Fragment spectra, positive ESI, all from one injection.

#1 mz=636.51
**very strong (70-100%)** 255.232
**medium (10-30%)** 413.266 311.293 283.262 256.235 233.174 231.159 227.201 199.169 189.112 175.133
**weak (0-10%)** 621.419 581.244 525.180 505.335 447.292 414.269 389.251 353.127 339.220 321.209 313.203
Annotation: Not annotated. Elutes at 42.0 min.

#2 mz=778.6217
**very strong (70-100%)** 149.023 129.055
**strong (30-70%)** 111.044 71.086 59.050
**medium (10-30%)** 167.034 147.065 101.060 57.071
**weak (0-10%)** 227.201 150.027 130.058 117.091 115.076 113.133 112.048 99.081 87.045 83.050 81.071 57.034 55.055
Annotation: Small ions: 129.055 C6H9O3+, 117.091 C6H13O2+, 111.044 C6H7O2+, 101.060 C5H9O2+, 87.045 C4H7O2+, 71.086 C5H11+, 59.050 C3H7O+. Elutes at 42.0 min.

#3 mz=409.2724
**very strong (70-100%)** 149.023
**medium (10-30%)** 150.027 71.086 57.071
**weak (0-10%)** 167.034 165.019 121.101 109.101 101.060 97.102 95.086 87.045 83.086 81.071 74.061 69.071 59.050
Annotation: Small ions: 101.060 C5H9O2+, 95.086 C7H11+, 71.086 C5H11+, 69.071 C5H9+. Elutes at 42.0 min.

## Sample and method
Organism or sample type: Theonella swinhoei
Instrument: Q Exactive
Preparation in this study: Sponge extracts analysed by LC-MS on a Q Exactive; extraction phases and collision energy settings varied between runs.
Title: Theonella swinhoei (white chemotype)
MassIVE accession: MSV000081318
